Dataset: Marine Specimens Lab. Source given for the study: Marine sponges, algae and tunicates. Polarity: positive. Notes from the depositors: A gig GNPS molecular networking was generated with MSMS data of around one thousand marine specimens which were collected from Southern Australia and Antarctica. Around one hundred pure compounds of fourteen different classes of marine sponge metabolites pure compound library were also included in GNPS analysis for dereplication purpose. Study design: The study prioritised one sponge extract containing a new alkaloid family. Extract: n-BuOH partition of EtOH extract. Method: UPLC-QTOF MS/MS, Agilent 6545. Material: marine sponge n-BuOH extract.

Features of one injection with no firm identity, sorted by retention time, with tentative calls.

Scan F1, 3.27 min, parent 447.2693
above 15% of base peak: [317.207 [C18H30NaO3+ loss of C6H10O3], 123.040 [C5H8NaO2+], 318.213]
below 15%: [217.151, 241.147, 136.050, 107.007, 189.117, 62.979, 95.086 [C7H11+], 107.045 [C5H8NaO+], 148.085, 161.090, 149.057 [C7H10NaO2+], 107.018, 275.196 [C16H28NaO2+ loss of C8H12O4], 131.089, 259.165 [C15H24NaO2+ loss of C9H16O4], 126.023, 204.110, 203.114, 359.211, 218.119, 93.014, 319.152, 190.125, 81.068, 231.135, 142.061, 137.058, 324.147, 319.208, 122.031, 347.213, 246.151, 111.070]
Annotation?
Tentative composition C24H40NaO6+. This ion alone may not settle the call.

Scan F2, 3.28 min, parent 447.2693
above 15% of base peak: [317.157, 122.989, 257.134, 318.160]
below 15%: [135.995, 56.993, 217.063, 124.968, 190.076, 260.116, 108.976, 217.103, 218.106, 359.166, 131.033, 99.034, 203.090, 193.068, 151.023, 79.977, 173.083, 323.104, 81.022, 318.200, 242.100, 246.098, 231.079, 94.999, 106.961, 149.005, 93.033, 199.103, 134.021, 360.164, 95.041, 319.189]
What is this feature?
Tentative composition C24H40NaO6+. This ion alone may not settle the call. Much of the strong signal is not assigned to this ion.

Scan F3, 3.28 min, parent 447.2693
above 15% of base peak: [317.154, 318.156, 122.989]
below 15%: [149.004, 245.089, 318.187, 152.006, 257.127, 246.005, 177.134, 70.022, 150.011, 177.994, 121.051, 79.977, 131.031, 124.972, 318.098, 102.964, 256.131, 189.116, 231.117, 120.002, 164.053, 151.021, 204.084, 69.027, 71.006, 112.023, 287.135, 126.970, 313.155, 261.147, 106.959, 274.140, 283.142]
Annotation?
Tentative composition C24H40NaO6+. This ion alone may not settle the call. Much of the strong signal is not assigned to this ion.

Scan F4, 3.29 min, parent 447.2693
above 15% of base peak: [317.209, 318.214, 125.020 [C4H6NaO3+], 122.096, 159.117 [C12H15+], 123.040, 131.081, 117.067, 231.132, 149.052, 87.080 [C5H11O+], 99.040]
below 15%: [169.100, 157.007, 161.134, 133.057, 175.148 [C13H19+], 57.029, 112.988 [C4HO4+], 107.007, 53.038 [C4H5+], 124.109, 107.080, 359.224 [C22H31O4+ loss of C2H9NaO2], 230.128, 136.084, 147.076, 320.221, 110.099, 121.054, 171.111, 136.043, 94.035, 71.048 [C4H7O+], 184.020, 323.154]
Which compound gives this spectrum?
Tentative composition C24H40NaO6+. This ion alone may not settle the call.

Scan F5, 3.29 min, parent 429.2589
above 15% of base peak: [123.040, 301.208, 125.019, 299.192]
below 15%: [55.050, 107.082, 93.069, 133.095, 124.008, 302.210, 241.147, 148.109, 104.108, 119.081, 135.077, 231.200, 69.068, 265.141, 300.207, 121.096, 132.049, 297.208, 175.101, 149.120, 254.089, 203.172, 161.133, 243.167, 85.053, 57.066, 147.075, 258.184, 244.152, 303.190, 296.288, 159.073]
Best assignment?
Composition C24H38NaO5+; not identified further. This ion alone may not settle the call. Much of the strong signal is not assigned to this ion.

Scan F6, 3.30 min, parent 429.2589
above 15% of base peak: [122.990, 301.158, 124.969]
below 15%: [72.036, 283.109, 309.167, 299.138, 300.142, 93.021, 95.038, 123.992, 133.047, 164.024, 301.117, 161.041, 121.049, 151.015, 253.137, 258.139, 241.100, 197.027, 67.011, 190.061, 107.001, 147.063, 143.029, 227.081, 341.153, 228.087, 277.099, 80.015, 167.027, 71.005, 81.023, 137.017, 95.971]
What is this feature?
Composition C24H38NaO5+; not identified further. This ion alone may not settle the call. Much of the strong signal is not assigned to this ion.

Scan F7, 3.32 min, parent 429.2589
above 15% of base peak: [123.042 [C5H8NaO2+], 125.023 [C6H5O3+], 124.043, 341.204, 301.210, 241.151, 119.086 [C9H11+], 360.261, 91.054 [C7H7+], 131.082, 117.068, 67.054 [C5H7+], 413.250, 80.022]
below 15%: [95.031, 93.066, 109.067, 146.102, 110.102, 135.116, 83.083, 162.089, 189.085, 299.201 [C20H27O2+ loss of C4H11NaO3], 95.086 [C7H11+], 174.094, 123.081 [C8H11O+], 126.023, 227.144 [C16H19O+], 386.338, 385.259, 81.071 [C6H9+], 159.119, 169.100, 215.180 [C16H23+], 79.057]
What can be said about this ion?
Ion C24H38NaO5+, likely [M+Na]+ of C24H38O5; structure open. Class: Prenol lipids. This ion alone may not settle the call.

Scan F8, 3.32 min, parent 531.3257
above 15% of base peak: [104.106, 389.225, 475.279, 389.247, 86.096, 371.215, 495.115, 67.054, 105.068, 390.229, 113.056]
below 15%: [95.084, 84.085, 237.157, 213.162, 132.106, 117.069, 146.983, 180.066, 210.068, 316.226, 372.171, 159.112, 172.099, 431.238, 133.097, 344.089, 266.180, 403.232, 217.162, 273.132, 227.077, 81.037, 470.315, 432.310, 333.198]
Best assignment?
Fragments with one fitting formula: 104.106 C5H14NO+, 86.096 C5H12N+. Possible markers: 104.106 (choline), 86.096 (leucine or isoleucine immonium).

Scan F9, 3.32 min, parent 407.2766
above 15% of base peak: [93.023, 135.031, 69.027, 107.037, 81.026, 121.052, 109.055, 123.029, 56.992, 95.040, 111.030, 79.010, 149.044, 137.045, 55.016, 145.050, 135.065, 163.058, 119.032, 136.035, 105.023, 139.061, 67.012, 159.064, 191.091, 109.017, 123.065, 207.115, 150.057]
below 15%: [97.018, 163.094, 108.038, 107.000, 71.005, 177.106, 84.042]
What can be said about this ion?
Composition C24H39O5+; not identified further. A better scan would help confirm this. Much of the strong signal is not assigned to this ion.

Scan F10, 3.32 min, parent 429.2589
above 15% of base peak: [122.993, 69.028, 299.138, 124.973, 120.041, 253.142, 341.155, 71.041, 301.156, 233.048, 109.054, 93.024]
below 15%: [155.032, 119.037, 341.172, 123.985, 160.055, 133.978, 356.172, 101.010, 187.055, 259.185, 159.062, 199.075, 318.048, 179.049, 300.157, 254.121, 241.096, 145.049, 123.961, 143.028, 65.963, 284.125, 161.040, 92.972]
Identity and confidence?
Composition C24H38NaO5+; not identified further. This ion alone may not settle the call. Much of the strong signal is not assigned to this ion.

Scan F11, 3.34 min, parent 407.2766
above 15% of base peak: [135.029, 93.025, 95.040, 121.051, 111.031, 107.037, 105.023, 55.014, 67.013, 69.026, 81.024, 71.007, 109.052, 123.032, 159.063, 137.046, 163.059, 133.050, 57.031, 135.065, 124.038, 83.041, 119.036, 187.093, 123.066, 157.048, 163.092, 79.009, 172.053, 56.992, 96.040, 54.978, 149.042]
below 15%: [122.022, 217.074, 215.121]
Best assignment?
Composition C24H39O5+; not identified further. A better scan would help confirm this. Much of the strong signal is not assigned to this ion.

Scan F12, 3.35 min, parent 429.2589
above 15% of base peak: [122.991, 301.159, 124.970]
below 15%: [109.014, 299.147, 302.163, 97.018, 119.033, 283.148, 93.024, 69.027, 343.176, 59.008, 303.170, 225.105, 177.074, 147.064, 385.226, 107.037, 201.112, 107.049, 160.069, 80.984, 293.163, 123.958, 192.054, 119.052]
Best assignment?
Composition C24H38NaO5+; not identified further. This ion alone may not settle the call. Much of the strong signal is not assigned to this ion.

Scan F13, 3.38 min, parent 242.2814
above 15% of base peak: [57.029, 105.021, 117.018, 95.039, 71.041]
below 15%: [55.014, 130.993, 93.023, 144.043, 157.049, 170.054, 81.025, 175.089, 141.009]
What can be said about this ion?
Tentative composition C16H36N+. A better scan would help confirm this. Much of the strong signal is not assigned to this ion.

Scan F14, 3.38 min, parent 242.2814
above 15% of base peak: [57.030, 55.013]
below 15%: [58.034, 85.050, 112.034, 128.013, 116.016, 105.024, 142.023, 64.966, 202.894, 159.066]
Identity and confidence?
Composition C16H36N+; not identified further. A better scan would help confirm this. Much of the strong signal is not assigned to this ion.

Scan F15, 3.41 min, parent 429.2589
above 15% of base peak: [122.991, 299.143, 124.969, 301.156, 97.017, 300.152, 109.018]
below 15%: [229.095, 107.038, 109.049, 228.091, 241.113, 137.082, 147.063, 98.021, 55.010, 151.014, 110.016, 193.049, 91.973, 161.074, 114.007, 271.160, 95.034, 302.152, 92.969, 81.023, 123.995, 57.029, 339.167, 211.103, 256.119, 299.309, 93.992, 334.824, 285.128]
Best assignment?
Tentative composition C24H38NaO5+. This ion alone may not settle the call. Much of the strong signal is not assigned to this ion.

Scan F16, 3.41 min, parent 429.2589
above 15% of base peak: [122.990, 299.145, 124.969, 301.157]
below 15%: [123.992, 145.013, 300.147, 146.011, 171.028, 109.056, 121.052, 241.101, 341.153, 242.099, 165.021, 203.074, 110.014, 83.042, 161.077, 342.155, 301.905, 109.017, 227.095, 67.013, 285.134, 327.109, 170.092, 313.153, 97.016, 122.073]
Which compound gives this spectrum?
Tentative composition C24H38NaO5+. This ion alone may not settle the call. Much of the strong signal is not assigned to this ion.
